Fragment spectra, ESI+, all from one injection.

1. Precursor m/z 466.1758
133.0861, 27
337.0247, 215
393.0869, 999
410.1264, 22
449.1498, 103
Best ion formula, uncertain: C19H34NO8P2+. Another ion of the same compound would help confirm this. tR 168 s.
Peaks:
  337.0247 = C11H15O8P2+
  393.0869 = C15H23O8P2+ (loss of C4H11N)
  449.1498 = C19H31O8P2+ (loss of NH3)

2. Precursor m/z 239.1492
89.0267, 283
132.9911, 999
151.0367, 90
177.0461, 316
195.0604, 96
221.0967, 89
Composition C10H23O6+; not identified further. A better scan would help confirm this. Some main peaks are unassigned, so the spectrum may be mixed. tR 173 s.

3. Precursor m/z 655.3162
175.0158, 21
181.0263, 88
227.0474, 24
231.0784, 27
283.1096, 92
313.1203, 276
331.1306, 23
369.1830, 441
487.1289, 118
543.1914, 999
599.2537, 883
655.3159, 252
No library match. Ranked ion formulas (unconfirmed): C40H44N2NaO5+ (100% of fragment height). Precursor loses C4H8 to 599.2537. tR 177 s.

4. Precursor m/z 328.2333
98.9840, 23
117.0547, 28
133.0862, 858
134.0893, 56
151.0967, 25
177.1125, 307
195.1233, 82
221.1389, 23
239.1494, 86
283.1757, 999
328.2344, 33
Likely formula C14H30O7 ([M+NH4]+, ion C14H34NO7+). Class: Organooxygen compounds. tR 180 s.
Peaks:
  133.0862 = C6H13O3+
  177.1125 = C8H17O4+
  195.1233 = C8H19O5+
  239.1494 = C10H23O6+ (loss of C4H11NO)
  283.1757 = C12H27O7+ (loss of C2H7N)
  328.2344 = C14H34NO7+ precursor
Possible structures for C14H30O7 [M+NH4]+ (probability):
  0.47 CCOCCOCCOCCOCCOCCOCCO
  0.53 other

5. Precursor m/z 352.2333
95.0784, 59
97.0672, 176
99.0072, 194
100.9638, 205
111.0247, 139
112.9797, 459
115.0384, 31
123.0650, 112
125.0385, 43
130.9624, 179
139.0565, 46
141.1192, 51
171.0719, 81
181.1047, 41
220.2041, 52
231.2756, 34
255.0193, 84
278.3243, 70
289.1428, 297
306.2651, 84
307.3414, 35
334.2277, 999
Composition C16H34NO7+; not identified further. A better scan would help confirm this. Some main peaks are unassigned, so the spectrum may be mixed. tR 182 s.

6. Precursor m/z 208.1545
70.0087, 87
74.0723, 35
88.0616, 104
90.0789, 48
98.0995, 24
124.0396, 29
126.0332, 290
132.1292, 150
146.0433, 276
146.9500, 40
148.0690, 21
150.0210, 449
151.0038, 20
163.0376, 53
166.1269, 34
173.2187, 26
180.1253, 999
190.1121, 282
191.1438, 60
Best ion formula, uncertain: C9H22NO4+. A better scan would help confirm this. Some main peaks are unassigned, so the spectrum may be mixed. tR 185 s.

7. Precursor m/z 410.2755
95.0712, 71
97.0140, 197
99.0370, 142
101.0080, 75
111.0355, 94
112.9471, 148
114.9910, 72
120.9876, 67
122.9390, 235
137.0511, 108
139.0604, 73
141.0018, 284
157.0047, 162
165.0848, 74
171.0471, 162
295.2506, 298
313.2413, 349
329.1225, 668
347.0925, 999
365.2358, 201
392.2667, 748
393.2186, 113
Best ion formula, uncertain: C19H40NO8+. A better scan would help confirm this. Some main peaks are unassigned, so the spectrum may be mixed. tR 189 s.

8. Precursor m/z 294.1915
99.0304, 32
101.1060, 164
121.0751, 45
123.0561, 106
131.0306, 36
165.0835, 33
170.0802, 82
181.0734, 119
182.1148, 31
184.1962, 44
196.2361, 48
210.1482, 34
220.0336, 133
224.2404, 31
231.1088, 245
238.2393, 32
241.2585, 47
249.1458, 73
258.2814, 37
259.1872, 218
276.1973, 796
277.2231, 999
Best ion formula, uncertain: C13H28NO6+. A better scan would help confirm this. Some main peaks are unassigned, so the spectrum may be mixed. tR 191 s.

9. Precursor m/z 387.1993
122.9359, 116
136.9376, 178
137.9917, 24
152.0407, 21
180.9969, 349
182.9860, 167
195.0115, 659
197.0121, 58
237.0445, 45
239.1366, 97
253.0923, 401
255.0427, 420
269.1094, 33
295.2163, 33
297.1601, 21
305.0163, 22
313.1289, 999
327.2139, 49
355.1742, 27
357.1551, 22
Best ion formula, uncertain: C17H32NaO8+. A better scan would help confirm this. tR 197 s.

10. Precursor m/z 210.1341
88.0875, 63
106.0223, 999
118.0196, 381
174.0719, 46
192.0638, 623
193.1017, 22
Best ion formula, uncertain: C8H20NO5+. A better scan would help confirm this. Some main peaks are unassigned, so the spectrum may be mixed. tR 201 s.

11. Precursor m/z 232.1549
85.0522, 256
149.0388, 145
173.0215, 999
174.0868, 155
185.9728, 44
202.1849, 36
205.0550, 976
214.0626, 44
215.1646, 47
Best ion formula, uncertain: C11H22NO4+. A better scan would help confirm this. Some main peaks are unassigned, so the spectrum may be mixed. tR 205 s.

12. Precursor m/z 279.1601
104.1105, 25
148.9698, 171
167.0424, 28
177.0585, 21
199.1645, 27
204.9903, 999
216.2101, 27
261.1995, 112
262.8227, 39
Composition C16H23O4+; not identified further. A better scan would help confirm this. Some main peaks are unassigned, so the spectrum may be mixed. tR 213 s.

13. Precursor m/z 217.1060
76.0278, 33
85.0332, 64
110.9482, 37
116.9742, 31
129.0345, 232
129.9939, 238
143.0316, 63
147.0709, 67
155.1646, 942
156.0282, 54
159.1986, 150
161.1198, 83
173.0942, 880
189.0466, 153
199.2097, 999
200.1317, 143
Best ion formula, uncertain: C10H17O5+. A better scan would help confirm this. Some main peaks are unassigned, so the spectrum may be mixed. tR 215 s.

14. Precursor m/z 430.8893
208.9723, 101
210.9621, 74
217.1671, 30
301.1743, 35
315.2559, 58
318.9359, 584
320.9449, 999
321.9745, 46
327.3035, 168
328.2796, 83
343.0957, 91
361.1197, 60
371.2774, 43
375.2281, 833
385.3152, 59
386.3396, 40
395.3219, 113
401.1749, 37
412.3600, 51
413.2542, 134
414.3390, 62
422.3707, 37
Reads as inorganic or metal-containing ion. A better scan would help confirm this. tR 222 s.

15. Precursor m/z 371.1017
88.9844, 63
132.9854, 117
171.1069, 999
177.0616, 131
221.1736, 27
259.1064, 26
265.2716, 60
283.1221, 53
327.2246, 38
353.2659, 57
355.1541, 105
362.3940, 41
Reads as siloxane background ion. A better scan would help confirm this. tR 223 s.

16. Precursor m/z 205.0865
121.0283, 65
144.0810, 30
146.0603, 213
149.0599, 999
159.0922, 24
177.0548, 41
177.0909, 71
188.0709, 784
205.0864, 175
Probably not a sample metabolite as such: calcium adduct ion, CaC7H16N3Na+. tR 224 s.

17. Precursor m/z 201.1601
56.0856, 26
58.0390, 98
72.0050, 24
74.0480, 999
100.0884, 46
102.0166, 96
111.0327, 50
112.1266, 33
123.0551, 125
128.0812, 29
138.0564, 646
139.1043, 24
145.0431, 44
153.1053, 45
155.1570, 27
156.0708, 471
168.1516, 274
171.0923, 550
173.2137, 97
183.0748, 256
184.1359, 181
Best ion formula, uncertain: C10H21N2O2+. Some main peaks are unassigned, so the spectrum may be mixed. tR 228 s.

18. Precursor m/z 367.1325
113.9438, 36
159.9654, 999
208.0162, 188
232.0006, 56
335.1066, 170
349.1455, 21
Composition C17H23N2O5S+; not identified further. A better scan would help confirm this. Some main peaks are unassigned, so the spectrum may be mixed. tR 229 s.

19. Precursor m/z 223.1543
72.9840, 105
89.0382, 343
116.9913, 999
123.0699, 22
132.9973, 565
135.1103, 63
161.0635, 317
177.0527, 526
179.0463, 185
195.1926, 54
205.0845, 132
Composition C10H23O5+; not identified further. A better scan would help confirm this. Some main peaks are unassigned, so the spectrum may be mixed. tR 230 s.

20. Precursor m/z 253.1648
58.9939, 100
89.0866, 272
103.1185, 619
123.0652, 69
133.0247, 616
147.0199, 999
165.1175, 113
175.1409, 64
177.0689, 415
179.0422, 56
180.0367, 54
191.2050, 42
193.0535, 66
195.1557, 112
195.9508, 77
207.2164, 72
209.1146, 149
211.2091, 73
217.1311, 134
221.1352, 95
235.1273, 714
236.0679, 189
Composition C11H25O6+; not identified further. A better scan would help confirm this. Some main peaks are unassigned, so the spectrum may be mixed. tR 231 s.

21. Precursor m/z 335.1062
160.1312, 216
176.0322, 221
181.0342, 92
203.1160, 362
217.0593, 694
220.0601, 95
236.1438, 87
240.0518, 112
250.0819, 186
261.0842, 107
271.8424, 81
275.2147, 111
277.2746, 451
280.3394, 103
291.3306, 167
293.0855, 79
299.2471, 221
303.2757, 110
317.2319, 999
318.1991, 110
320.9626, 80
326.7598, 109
Composition C16H19N2O4S+; not identified further. A better scan would help confirm this. Some main peaks are unassigned, so the spectrum may be mixed. tR 233 s.

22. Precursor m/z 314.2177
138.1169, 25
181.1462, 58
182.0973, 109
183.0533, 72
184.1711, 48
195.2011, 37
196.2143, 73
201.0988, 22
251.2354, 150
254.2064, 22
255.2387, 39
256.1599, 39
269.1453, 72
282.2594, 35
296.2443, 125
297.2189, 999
Composition C13H32NO7+; not identified further. A better scan would help confirm this. Some main peaks are unassigned, so the spectrum may be mixed. tR 234 s.

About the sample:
Source: Homo sapiens
Acquired on: LTQ Orbitrap Velos
Preparation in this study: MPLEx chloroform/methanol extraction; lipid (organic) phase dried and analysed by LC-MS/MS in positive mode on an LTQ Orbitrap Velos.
Material: Calu-3 2B4 cells
Time: 12 hours
Method: lipidomics, positive mode
Treatment: mock infection
Project: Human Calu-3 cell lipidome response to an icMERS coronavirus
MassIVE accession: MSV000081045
